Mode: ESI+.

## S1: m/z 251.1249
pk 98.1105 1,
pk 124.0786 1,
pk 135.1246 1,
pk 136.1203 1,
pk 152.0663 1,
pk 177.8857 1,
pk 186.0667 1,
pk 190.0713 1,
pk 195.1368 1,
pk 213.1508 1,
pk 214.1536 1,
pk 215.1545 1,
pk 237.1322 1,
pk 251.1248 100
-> The ion is C12H20NaO4+. Another ion of the same compound would help confirm this. RT = 200 s

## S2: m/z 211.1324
pk 81.0695 8 "C6H9+ (C6H10O3 lost)",
pk 85.0278 6 "C4H5O2+ (C8H14O lost)",
pk 85.0618 5,
pk 91.0525 9,
pk 93.0711 9,
pk 95.0854 5 "C7H11+ (C5H8O3 lost)",
pk 99.0448 6 "C5H7O2+ (C7H12O lost)",
pk 99.0802 10 "C6H11O+ (C6H8O2 lost)",
pk 101.0223 33 "C4H5O3+ (C8H14 lost)",
pk 107.0867 11,
pk 109.0653 7 "C7H9O+ (C5H10O2 lost)",
pk 109.1015 20 "C8H13+ (C4H6O3 lost)",
pk 111.0405 8,
pk 111.0807 6 "C7H11O+ (C5H8O2 lost)",
pk 111.1149 44,
pk 113.0950 10 "C7H13O+ (C5H6O2 lost)",
pk 119.0852 24 "C9H11+ (C3H8O3 lost)",
pk 121.0645 11 "C8H9O+ (C4H10O2 lost)",
pk 123.1175 8 "C9H15+ (C3H4O3 lost)",
pk 133.0671 13,
pk 133.1004 14 "C10H13+ (C2H6O3 lost)",
pk 135.0793 10,
pk 137.0630 10,
pk 137.0954 37 "C9H13O+ (C3H6O2 lost)",
pk 147.1194 25,
pk 149.1311 6,
pk 150.0915 14,
pk 164.1054 7,
pk 165.1255 61,
pk 167.1357 7,
pk 175.1135 22,
pk 177.1226 7,
pk 183.1379 48 "C11H19O2+ (CO lost)",
pk 193.1225 47 "C12H17O2+ (H2O lost)",
pk 195.1381 10,
pk 211.1338 100 "C12H19O3+ precursor"
-> The ion is C12H19O3+. RT = 205 s

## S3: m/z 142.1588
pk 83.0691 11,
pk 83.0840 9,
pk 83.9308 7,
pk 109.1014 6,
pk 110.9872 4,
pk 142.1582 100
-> The ion is C9H20N+. RT = 205 s

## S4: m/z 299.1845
pk 81.0704 7 "C6H9+",
pk 83.0871 12,
pk 97.1032 7,
pk 107.0855 7 "C8H11+ (C8H16O5 lost)",
pk 109.0648 26 "C7H9O+ (C9H18O4 lost)",
pk 121.0650 10 "C8H9O+ (C8H18O4 lost)",
pk 121.1018 12 "C9H13+ (C7H14O5 lost)",
pk 123.1165 8 "C9H15+ (C7H12O5 lost)",
pk 125.0942 13,
pk 126.0921 8,
pk 133.0653 10 "C9H9O+ (C7H18O4 lost)",
pk 135.0798 12 "C9H11O+ (C7H16O4 lost)",
pk 137.0602 64 "C8H9O2+ (C8H18O3 lost)",
pk 139.1124 12 "C9H15O+ (C7H12O4 lost)",
pk 143.0857 9 "C11H11+ (C5H16O5 lost)",
pk 147.0811 25 "C10H11O+ (C6H16O4 lost)",
pk 171.0981 7,
pk 185.1374 7,
pk 189.1086 18,
pk 190.1182 7,
pk 199.1444 10,
pk 217.1609 11,
pk 220.0484 7,
pk 235.1678 25,
pk 245.1512 55,
pk 246.1544 11,
pk 253.1793 19 "C15H25O3+ (CH2O2 lost)",
pk 260.1120 8,
pk 263.1160 8,
pk 263.1645 85 "C16H23O3+ (2 H2O lost)",
pk 264.1664 20,
pk 281.1747 100 "C16H25O4+ (H2O lost)",
pk 282.1784 21,
pk 283.1744 10,
pk 297.1643 21,
pk 299.1858 44 "C16H27O5+ precursor"
-> The ion is C16H27O5+. This scan alone may not settle the call. RT = 216 s.
Structure candidates for C16H26O5 [M+H]+, most likely first: CCCCCCC(O)C1CC(O)C2=C(O1)C(O)CCC2=O: 0.13; other: 0.87

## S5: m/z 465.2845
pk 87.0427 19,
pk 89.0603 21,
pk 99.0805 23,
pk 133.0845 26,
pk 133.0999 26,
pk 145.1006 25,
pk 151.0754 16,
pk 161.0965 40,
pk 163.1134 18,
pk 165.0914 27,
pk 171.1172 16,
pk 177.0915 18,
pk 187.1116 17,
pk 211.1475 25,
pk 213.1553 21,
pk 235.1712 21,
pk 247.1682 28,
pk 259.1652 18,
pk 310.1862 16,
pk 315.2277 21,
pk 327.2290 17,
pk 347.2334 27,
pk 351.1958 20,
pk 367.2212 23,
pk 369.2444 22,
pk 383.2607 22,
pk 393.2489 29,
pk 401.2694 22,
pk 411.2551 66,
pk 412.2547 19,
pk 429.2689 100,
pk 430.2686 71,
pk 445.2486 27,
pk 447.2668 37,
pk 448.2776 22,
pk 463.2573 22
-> Ion formula probably C26H41O7+. RT = 217 s

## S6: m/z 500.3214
pk 135.0784 12,
pk 169.1000 16 "C13H13+",
pk 171.1163 15 "C13H15+",
pk 173.1316 14 "C13H17+",
pk 187.1452 20,
pk 233.1526 22 "C15H21O2+",
pk 309.1846 18,
pk 311.2047 12 "C14H31O7+ (C12H15NO lost)",
pk 315.2296 27,
pk 327.1944 16,
pk 329.2104 12,
pk 339.2315 13 "C23H31O2+ (C3H15NO6 lost)",
pk 351.1968 12,
pk 351.2334 13,
pk 357.2411 13 "C23H33O3+ (C3H13NO5 lost)",
pk 369.2065 29 "C23H29O4+ (C3H17NO4 lost)",
pk 369.2410 14 "C24H33O3+ (C2H13NO5 lost)",
pk 375.2500 48,
pk 376.2555 13,
pk 383.2547 25,
pk 387.2149 26 "C23H31O5+ (C3H15NO3 lost)",
pk 387.2519 21 "C24H35O4+ (C2H11NO4 lost)",
pk 393.2407 12,
pk 401.2677 13 "C25H37O4+ (CH9NO4 lost)",
pk 411.2535 47 "C26H35O4+ (H11NO4 lost)",
pk 412.2545 12,
pk 429.2626 87 "C26H37O5+ (H9NO3 lost)",
pk 430.2721 21 "C26H38O5+•",
pk 445.2579 40,
pk 447.2740 100 "C26H39O6+ (2 H2O + NH3 lost)",
pk 448.2778 14,
pk 463.2728 19,
pk 465.2831 17 "C26H41O7+ (H2O + NH3 lost)",
pk 481.2794 69,
pk 482.2862 34 "C26H42O8+•",
pk 483.2935 37 "C26H43O8+ (NH3 lost)"
-> Ion formula probably C26H46NO8+. RT = 218 s

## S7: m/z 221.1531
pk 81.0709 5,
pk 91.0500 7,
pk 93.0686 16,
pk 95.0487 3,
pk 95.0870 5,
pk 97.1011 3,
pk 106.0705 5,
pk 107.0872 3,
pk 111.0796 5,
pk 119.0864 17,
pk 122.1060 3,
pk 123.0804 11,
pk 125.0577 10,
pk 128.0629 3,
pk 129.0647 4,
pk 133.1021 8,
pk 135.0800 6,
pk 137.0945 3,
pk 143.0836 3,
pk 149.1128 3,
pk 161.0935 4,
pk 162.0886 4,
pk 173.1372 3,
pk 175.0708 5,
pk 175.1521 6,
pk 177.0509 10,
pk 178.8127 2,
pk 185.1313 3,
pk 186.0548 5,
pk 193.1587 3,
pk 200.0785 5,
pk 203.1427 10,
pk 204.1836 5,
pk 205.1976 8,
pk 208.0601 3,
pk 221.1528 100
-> The ion is C14H21O2+. RT = 219 s

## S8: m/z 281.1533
pk 84.0780 5,
pk 107.0488 21 "C7H7O+ (C12H14O lost)",
pk 107.0776 6,
pk 115.0522 6,
pk 123.0621 6,
pk 129.0693 5 "C10H9+ (C9H12O2 lost)",
pk 133.0637 100 "C9H9O+ (C10H12O lost)",
pk 134.0669 12,
pk 143.0823 6,
pk 145.0644 7 "C10H9O+ (C9H12O lost)",
pk 145.0994 8,
pk 147.0575 5,
pk 147.0801 67 "C10H11O+ (C9H10O lost)",
pk 148.0833 9,
pk 165.0534 5,
pk 168.0638 5,
pk 173.0977 14,
pk 185.1349 5,
pk 188.1057 13,
pk 191.1448 10,
pk 197.1249 6,
pk 219.1521 7,
pk 221.1559 13,
pk 224.0706 5,
pk 224.1068 6,
pk 234.1301 8,
pk 235.0506 5,
pk 241.1120 5,
pk 246.1671 6,
pk 247.1792 5,
pk 261.1667 6,
pk 265.1490 10,
pk 265.1723 10,
pk 279.1500 6,
pk 279.2107 9,
pk 281.1518 66 "C19H21O2+ precursor"
-> Ion formula probably C19H21O2+. RT = 223 s

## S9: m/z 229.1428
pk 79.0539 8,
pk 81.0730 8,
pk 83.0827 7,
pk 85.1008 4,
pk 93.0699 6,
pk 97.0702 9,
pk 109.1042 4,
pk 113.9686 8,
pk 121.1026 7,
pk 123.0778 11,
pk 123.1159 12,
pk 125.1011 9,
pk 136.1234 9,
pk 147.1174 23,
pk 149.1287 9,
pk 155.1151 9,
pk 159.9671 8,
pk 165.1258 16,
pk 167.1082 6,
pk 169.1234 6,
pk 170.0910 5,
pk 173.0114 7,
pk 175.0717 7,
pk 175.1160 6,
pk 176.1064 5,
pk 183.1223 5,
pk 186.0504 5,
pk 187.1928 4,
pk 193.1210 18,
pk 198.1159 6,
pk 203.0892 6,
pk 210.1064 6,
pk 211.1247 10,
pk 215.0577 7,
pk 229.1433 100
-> Ion formula probably C12H21O4+. RT = 227 s

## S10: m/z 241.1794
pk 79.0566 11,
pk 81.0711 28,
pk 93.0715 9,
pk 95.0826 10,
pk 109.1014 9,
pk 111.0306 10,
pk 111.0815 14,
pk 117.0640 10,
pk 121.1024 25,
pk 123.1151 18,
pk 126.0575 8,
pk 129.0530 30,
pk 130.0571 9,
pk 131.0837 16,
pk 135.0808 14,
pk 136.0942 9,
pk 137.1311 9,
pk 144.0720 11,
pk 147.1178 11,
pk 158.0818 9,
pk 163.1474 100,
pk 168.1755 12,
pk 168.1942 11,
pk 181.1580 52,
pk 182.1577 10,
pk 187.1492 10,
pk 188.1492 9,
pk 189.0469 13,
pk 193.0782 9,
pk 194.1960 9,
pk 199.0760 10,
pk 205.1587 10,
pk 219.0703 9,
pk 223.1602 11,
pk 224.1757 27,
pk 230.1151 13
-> Losses from the precursor: 2 H2O to 205.1587, C2H4O2 to 181.1580. Small ions: 163.1474 C12H19+, 109.1014 C8H13+. Formula: undetermined. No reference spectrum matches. RT = 238 s

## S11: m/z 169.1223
pk 81.0722 4,
pk 85.0640 2,
pk 99.0795 6 "C6H11O+ (C4H6O lost)",
pk 108.0960 3,
pk 121.0653 2,
pk 123.0385 2,
pk 130.0458 2,
pk 141.0264 2,
pk 141.1273 100 "C9H17O+ (CO lost)",
pk 142.1325 11,
pk 145.0524 2,
pk 151.0635 2,
pk 169.1228 11 "C10H17O2+ precursor"
-> Ion formula probably C10H17O2+. This spectrum alone may not be enough to confirm it. RT = 239 s

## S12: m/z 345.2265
pk 95.0850 9 "C7H11+",
pk 107.0845 11 "C8H11+",
pk 119.0833 15,
pk 121.1001 18 "C9H13+",
pk 122.1065 5,
pk 125.0963 11 "C8H13O+",
pk 131.0887 5,
pk 133.1052 5,
pk 137.0936 7,
pk 147.1145 11,
pk 148.0856 5,
pk 165.0921 10,
pk 167.1073 4 "C10H15O2+ (C8H18O4 lost)",
pk 172.1053 5,
pk 173.1193 4,
pk 181.1578 5 "C12H21O+ (C6H12O5 lost)",
pk 189.1122 18 "C9H17O4+ (C9H16O2 lost)",
pk 193.1606 9,
pk 196.1250 5,
pk 199.0381 5,
pk 211.1665 5,
pk 245.1907 11 "C17H25O+ (CH8O5 lost)",
pk 263.1990 47 "C17H27O2+ (CH6O4 lost)",
pk 264.2056 16,
pk 265.2121 10,
pk 273.1892 21,
pk 281.2100 21 "C17H29O3+ (CH2O2 + H2O lost)",
pk 282.2148 8,
pk 291.1249 6,
pk 291.1938 49 "C18H27O3+ (3 H2O lost)",
pk 292.1992 13,
pk 301.1608 7,
pk 309.2064 100 "C18H29O4+ (2 H2O lost)",
pk 310.2117 13,
pk 327.2152 21 "C18H31O5+ (H2O lost)",
pk 343.2570 4
-> C18H33O6+; most likely C18H32O6 as [M+H]+. No structure assigned. RT = 248 s

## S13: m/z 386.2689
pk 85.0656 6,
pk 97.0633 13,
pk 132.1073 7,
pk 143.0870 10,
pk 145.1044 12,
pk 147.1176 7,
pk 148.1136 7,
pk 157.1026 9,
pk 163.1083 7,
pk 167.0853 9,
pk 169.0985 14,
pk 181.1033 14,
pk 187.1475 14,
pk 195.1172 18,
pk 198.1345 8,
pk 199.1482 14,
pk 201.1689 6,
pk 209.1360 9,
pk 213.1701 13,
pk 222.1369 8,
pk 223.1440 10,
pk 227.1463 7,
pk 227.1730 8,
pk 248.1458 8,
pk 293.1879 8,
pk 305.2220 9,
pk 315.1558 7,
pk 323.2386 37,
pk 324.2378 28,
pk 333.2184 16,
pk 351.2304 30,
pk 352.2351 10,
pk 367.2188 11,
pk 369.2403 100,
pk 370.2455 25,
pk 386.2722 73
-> Formula: undetermined. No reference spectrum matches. RT = 253 s

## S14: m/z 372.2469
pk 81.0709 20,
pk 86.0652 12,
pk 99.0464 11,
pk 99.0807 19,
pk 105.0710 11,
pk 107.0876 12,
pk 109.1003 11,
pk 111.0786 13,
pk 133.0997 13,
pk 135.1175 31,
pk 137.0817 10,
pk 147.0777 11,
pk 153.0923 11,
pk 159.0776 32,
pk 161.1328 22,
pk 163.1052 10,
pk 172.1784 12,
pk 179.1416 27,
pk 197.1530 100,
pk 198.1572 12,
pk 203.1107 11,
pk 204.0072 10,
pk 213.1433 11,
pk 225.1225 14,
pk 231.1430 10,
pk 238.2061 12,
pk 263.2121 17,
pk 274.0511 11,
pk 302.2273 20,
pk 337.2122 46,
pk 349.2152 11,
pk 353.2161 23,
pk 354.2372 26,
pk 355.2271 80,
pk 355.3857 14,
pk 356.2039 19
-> Losses from the precursor: H2O to 354.2372. Small ions: 161.1328 C12H17+, 109.1003 C8H13+, 99.0807 C6H11O+. Formula: undetermined. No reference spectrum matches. RT = 260 s

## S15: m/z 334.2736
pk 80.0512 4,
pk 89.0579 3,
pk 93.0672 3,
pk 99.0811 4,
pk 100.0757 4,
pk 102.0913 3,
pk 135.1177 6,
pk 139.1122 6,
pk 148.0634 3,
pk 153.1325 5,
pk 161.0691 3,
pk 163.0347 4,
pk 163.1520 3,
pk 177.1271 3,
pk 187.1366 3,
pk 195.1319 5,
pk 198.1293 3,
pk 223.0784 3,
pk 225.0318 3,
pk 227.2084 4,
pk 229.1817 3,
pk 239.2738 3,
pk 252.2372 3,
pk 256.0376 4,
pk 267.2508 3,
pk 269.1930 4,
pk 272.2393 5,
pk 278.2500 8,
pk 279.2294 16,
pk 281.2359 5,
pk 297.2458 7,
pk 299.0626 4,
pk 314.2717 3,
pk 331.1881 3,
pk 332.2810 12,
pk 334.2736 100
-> Ion formula probably C21H36NO2+. RT = 263 s

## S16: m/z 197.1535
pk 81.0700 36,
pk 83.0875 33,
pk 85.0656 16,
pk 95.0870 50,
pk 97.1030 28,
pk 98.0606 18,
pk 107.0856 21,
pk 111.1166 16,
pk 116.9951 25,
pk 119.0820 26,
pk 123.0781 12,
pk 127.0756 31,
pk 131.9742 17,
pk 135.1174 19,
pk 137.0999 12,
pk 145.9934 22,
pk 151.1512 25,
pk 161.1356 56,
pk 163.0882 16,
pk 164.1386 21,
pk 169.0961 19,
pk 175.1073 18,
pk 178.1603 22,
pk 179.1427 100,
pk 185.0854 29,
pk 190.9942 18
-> The ion is C12H21O2+. RT = 267 s

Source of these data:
Species: Homo sapiens
Instrument: maXis impact HD
Study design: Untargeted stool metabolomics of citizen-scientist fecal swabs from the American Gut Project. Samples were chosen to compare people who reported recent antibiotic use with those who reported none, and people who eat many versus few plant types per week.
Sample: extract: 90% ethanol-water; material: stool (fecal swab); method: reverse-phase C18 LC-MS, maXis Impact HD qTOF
Title: American Gut Phase 1 - Metabolomics
Tags: human, stool, fecal, metabolome
Accession: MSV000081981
